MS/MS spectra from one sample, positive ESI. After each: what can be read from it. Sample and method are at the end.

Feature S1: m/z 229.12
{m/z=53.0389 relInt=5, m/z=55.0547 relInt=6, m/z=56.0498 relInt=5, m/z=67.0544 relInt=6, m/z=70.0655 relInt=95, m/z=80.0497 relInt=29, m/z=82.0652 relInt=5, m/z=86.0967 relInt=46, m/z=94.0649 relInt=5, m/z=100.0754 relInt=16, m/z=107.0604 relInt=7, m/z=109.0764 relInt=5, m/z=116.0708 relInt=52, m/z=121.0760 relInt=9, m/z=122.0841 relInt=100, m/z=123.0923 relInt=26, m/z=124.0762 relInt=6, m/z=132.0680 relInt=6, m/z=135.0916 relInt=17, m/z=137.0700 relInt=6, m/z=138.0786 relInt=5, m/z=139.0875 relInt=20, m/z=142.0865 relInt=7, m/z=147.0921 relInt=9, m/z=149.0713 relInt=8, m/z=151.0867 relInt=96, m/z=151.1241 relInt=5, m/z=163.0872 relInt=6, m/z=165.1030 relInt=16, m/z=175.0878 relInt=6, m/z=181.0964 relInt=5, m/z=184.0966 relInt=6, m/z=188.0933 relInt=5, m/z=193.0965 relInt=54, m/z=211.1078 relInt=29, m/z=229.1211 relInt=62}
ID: Small ions: 151.0867 C8H11N2O+, 142.0865 C7H12NO2+, 135.0916 C8H11N2+, 121.0760 C7H9N2+, 116.0708 C5H10NO2+, 109.0764 C6H9N2+, 107.0604 C6H7N2+, 100.0754 C5H10NO+, 94.0649 C6H8N+, 86.0967 C5H12N+, 80.0497 C5H6N+, 70.0655 C4H8N+, 67.0544 C5H7+, 55.0547 C4H7+. tR 7.4 min.

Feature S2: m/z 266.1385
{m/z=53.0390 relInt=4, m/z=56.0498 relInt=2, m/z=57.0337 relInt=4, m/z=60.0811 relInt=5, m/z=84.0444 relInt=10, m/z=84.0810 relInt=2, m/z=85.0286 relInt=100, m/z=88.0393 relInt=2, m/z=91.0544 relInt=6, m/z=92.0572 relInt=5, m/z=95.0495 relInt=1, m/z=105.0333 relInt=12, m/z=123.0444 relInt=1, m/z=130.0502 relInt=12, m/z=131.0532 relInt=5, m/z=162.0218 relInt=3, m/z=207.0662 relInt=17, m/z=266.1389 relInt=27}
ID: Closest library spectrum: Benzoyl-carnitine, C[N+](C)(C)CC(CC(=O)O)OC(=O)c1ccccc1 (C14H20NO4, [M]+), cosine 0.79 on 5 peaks; too weak to name it. Small ions: 130.0502 C5H8NO3+, 91.0544 C7H7+, 85.0286 C4H5O2+, 84.0444 C4H6NO+. tR 7.4 min.

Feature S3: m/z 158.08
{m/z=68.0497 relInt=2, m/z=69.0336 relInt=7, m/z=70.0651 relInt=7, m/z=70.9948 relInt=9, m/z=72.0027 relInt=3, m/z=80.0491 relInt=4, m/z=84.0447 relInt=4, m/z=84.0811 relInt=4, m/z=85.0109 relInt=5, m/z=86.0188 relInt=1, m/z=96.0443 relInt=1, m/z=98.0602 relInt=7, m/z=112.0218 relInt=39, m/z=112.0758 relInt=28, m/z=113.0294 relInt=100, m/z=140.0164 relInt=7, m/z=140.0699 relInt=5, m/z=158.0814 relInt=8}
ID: Small ions: 112.0758 C6H10NO+, 98.0602 C5H8NO+, 70.0651 C4H8N+, 69.0336 C4H5O+. tR 7.4 min.

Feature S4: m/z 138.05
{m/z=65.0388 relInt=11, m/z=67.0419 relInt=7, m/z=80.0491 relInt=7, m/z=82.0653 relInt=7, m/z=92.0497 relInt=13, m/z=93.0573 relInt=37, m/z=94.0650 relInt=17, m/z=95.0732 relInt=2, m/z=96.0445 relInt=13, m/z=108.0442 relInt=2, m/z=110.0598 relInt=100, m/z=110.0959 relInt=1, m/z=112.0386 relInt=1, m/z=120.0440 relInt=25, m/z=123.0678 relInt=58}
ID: Small ions: 65.0388 C5H5+. tR 7.4 min.

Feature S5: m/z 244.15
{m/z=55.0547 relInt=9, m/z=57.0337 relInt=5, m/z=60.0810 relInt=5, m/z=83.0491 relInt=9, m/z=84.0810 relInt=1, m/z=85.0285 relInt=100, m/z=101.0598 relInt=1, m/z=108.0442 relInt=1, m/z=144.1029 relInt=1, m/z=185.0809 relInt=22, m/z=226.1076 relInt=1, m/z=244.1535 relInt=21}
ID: Small ions: 55.0547 C4H7+. tR 7.4 min.

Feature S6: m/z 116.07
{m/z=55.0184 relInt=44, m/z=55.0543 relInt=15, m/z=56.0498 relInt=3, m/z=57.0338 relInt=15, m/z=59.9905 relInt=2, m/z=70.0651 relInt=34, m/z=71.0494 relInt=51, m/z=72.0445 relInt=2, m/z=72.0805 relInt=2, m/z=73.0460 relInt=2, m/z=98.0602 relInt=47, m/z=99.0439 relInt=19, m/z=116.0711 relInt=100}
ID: Small ions: 99.0439 C5H7O2+, 98.0602 C5H8NO+, 71.0494 C4H7O+, 70.0651 C4H8N+, 57.0338 C3H5O+, 56.0498 C3H6N+, 55.0543 C4H7+. tR 7.4 min.

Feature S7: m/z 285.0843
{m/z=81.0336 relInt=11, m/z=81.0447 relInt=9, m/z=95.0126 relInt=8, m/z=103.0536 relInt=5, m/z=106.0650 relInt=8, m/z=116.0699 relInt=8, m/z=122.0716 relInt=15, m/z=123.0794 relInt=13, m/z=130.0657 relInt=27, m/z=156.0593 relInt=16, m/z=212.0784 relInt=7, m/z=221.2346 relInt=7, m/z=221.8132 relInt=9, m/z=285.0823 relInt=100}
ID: Small ions: 122.0716 C6H8N3+, 106.0650 C7H8N+, 95.0126 C5H3O2+, 81.0447 C4H5N2+, 81.0336 C5H5O+. tR 7.4 min.

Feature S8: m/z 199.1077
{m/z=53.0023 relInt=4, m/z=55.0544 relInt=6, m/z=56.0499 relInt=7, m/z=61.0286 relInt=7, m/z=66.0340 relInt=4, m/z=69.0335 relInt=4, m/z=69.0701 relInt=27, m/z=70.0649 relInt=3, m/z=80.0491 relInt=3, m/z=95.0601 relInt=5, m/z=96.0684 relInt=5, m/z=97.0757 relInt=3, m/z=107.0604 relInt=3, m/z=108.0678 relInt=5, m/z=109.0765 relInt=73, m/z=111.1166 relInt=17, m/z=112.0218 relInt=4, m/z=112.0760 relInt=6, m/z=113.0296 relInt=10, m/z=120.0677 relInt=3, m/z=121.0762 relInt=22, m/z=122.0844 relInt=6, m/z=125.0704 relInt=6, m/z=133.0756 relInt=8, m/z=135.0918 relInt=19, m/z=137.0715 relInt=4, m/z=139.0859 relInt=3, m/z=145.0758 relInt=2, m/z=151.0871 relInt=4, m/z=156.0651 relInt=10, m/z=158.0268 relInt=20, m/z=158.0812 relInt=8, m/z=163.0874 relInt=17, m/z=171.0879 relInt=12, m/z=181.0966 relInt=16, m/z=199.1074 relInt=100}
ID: Small ions: 171.0879 C6H11N4O2+, 158.0812 C7H12NO3+, 156.0651 C7H10NO3+, 135.0918 C8H11N2+, 133.0756 C8H9N2+, 121.0762 C7H9N2+, 112.0760 C6H10NO+, 111.1166 C8H15+, 95.0601 C5H7N2+, 69.0701 C5H9+, 66.0340 C4H4N+, 61.0286 C2H5O2+, 56.0499 C3H6N+, 55.0544 C4H7+. tR 7.4 min.

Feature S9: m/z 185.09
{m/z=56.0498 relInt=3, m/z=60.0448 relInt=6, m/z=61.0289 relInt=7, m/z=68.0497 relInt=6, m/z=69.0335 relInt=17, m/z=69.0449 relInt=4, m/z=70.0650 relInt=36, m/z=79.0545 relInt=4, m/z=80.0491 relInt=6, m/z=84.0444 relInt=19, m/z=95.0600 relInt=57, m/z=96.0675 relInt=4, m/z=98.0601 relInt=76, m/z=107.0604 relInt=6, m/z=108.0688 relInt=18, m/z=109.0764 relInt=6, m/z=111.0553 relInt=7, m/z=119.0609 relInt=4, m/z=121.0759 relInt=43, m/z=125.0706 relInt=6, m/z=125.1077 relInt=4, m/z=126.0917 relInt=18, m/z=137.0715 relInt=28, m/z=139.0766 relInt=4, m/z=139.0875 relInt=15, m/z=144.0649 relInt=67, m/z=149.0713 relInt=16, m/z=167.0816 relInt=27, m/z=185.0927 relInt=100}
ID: Small ions: 125.0706 C6H9N2O+, 121.0759 C7H9N2+, 111.0553 C5H7N2O+, 95.0600 C5H7N2+, 80.0491 C5H6N+, 70.0650 C4H8N+, 60.0448 C2H6NO+. tR 7.4 min.

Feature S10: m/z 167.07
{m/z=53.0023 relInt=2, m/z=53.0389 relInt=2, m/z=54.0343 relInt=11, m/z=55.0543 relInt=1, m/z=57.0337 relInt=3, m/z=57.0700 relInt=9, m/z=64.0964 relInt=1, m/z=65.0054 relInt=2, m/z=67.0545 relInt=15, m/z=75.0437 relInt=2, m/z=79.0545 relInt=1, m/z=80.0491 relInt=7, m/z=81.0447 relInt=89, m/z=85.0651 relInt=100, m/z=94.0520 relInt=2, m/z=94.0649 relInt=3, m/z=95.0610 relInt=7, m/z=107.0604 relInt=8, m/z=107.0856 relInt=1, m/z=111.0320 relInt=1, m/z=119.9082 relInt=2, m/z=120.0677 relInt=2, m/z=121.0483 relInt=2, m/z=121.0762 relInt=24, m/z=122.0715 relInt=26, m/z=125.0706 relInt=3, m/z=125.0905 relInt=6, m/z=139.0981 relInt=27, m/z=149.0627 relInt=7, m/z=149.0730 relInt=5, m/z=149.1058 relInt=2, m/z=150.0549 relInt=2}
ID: Small ions: 122.0715 C6H8N3+, 121.0762 C7H9N2+, 107.0604 C6H7N2+, 85.0651 C5H9O+, 67.0545 C5H7+, 57.0700 C4H9+. tR 7.4 min.

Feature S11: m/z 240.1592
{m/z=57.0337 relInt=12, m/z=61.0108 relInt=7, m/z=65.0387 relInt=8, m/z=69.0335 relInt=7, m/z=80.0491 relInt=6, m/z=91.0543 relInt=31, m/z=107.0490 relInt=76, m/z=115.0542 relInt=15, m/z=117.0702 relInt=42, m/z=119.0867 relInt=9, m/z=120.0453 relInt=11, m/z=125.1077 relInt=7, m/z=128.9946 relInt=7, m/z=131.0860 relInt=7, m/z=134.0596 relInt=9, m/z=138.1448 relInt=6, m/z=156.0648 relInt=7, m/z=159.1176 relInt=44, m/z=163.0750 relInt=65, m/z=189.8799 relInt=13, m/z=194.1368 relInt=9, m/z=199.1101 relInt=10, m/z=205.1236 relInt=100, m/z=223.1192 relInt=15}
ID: Small ions: 107.0490 C7H7O+, 91.0543 C7H7+, 80.0491 C5H6N+, 69.0335 C4H5O+, 65.0387 C5H5+, 57.0337 C3H5O+. tR 7.4 min.

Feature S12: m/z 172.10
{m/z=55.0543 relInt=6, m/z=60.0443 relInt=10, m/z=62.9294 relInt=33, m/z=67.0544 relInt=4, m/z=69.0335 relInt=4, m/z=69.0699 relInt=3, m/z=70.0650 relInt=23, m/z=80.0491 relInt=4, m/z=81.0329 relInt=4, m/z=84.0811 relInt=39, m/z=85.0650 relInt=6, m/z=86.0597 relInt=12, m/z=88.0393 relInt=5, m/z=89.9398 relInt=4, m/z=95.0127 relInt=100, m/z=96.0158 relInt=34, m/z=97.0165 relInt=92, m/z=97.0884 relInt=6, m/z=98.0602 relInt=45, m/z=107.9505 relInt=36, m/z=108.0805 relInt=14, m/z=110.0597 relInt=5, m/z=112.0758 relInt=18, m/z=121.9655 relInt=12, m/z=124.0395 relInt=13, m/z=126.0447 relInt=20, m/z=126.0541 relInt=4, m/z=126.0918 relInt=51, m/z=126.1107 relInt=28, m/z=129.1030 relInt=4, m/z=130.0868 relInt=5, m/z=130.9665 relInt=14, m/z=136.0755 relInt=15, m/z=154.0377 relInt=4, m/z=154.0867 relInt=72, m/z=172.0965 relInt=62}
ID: No annotation. tR 7.4 min.

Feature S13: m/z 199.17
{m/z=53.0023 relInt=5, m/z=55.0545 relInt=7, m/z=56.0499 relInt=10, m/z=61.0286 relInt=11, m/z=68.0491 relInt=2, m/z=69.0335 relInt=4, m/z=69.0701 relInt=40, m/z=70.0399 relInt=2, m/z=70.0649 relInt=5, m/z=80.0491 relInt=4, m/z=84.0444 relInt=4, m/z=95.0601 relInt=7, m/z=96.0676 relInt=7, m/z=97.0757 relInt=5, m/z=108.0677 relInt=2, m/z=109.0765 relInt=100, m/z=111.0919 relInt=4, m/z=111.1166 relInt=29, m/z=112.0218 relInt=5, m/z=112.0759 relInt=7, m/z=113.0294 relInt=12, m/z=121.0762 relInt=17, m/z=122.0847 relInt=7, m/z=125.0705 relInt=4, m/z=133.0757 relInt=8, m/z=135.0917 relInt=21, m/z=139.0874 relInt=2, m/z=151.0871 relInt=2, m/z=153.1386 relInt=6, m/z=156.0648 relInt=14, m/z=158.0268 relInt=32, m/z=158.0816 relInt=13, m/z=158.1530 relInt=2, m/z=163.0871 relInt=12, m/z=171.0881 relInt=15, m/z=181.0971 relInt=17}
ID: Small ions: 111.1166 C8H15+, 69.0701 C5H9+, 61.0286 C2H5O2+, 55.0545 C4H7+. tR 7.4 min.

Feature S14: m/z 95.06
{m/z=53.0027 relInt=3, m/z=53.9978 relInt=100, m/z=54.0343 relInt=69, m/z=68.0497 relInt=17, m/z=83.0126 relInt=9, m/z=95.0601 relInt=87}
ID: Small ions: 68.0497 C4H6N+. tR 7.4 min.

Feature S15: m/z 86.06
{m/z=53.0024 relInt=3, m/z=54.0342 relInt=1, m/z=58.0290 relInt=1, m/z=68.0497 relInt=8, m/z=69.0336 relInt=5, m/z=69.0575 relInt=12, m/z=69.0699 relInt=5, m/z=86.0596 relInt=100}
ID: Small ions: 69.0336 C4H5O+, 68.0497 C4H6N+, 58.0290 C2H4NO+, 54.0342 C3H4N+. tR 7.4 min.

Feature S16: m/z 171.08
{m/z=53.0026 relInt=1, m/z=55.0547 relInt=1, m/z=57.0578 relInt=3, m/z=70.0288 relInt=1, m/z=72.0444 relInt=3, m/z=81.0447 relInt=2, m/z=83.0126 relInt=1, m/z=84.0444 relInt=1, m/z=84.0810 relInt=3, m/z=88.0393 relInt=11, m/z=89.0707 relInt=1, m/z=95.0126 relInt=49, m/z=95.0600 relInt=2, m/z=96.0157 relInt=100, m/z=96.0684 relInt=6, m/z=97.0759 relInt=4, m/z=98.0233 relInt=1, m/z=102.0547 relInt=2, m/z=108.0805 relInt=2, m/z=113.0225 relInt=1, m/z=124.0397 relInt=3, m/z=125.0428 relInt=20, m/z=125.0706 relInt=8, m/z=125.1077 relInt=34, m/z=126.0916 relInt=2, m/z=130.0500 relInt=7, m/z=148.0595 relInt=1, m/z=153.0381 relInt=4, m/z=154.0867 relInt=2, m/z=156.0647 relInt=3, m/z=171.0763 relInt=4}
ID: No confident match or formula. tR 7.4 min.

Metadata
Source: Homo sapiens
Mass spectrometer: Q Exactive
This injection: smoking: Smoker; extract: chloroform/methanol/water (1:3:1); clinical group: resistant hypertension patients; material: urine; method: pHILIC, Q Exactive, positive mode MS/MS
Project: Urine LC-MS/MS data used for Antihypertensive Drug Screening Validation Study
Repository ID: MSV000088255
